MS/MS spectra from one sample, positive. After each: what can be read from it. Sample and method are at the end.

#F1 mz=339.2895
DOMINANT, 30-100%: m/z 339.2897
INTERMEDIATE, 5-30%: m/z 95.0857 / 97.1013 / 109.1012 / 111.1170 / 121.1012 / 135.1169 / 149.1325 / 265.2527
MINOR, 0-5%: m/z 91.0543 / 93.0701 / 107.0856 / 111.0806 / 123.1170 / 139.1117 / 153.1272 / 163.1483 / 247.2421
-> Likely formula C21H40O4 ([M+H-H2O]+, ion C21H39O3+). It comes off at 47.3 min.
Assigned peaks: m/z 91.0543 C7H7+; m/z 93.0701 C7H9+; m/z 95.0857 C7H11+; m/z 97.1013 C7H13+; m/z 107.0856 C8H11+; m/z 109.1012 C8H13+; m/z 111.0806 C7H11O+; m/z 111.1170 C8H15+; m/z 121.1012 C9H13+; m/z 123.1170 C9H15+; m/z 135.1169 C10H15+; m/z 139.1117 C9H15O+; m/z 149.1325 C11H17+ (C10H22O3 lost); m/z 153.1272 C10H17O+ (C11H22O2 lost); m/z 163.1483 C12H19+ (C9H20O3 lost); m/z 247.2421 C18H31+ (C3H8O3 lost); m/z 265.2527 C18H33O+ (C3H6O2 lost); m/z 339.2897 C21H39O3+ precursor

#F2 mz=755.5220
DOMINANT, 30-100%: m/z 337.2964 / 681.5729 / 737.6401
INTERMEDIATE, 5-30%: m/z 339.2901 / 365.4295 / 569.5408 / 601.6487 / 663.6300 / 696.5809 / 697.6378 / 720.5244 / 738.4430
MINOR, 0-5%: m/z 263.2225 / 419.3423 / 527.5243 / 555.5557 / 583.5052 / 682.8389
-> Best ion formula, uncertain: C42H76O9P+. Much of the strong signal is not assigned to this ion. It comes off at 47.1 min.

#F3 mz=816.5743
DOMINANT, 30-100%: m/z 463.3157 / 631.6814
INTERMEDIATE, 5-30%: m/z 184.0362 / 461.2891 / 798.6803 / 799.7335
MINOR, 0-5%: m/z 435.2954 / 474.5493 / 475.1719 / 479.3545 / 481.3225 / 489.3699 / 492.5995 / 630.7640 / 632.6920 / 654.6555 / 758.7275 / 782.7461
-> Best ion formula, uncertain: C44H83NO10P+. A better scan would help confirm this. Much of the strong signal is not assigned to this ion. It comes off at 47.1 min.

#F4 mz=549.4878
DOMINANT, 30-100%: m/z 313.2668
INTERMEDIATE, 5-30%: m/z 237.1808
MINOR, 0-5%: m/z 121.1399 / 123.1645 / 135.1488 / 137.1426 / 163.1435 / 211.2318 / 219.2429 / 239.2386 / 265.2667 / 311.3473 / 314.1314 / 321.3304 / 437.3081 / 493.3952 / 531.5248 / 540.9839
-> The ion is C35H65O4+. A better scan would help confirm this. Much of the strong signal is not assigned to this ion. It comes off at 47.4 min.

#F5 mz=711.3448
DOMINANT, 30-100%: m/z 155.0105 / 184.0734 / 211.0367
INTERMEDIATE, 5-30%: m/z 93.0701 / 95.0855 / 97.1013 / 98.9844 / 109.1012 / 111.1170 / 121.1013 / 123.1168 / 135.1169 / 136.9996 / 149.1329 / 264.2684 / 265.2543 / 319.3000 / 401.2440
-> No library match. No confident formula. By mass alone: 149.1329 C11H17+, 135.1169 C10H15+, 123.1168 C9H15+, 121.1013 C9H13+, 111.1170 C8H15+, 109.1012 C8H13+, 97.1013 C7H13+, 95.0855 C7H11+, 93.0701 C7H9+. It comes off at 47.4 min.

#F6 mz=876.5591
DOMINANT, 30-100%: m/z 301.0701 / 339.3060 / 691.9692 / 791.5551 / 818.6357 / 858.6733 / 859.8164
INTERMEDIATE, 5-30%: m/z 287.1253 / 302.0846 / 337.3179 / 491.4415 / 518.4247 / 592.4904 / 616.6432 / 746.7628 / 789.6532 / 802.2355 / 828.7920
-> Best ion formula, uncertain: C45H83NO13P+. Much of the strong signal is not assigned to this ion. It comes off at 47.1 min.

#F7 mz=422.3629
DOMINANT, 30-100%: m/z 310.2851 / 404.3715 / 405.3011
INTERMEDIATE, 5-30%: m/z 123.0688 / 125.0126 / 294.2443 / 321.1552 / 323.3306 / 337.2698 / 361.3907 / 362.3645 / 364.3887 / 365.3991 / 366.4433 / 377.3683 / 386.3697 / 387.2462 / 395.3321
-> Best ion formula, uncertain: C26H48NO3+. A better scan would help confirm this. Much of the strong signal is not assigned to this ion. It comes off at 47.3 min.

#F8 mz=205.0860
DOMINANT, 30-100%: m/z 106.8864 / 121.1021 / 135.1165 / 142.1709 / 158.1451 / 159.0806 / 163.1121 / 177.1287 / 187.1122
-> Best ion formula, uncertain: C12H13O3+. It comes off at 47.4 min.

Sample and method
Organism or sample type: Homo sapiens
MS platform: LTQ Orbitrap Velos
Extract: MPLEx chloroform/methanol, lipid phase
Treatment: icMERS-CoV infection
Time: 36 h
Method: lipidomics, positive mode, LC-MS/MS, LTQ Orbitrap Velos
Material: primary human airway epithelial cells
Study: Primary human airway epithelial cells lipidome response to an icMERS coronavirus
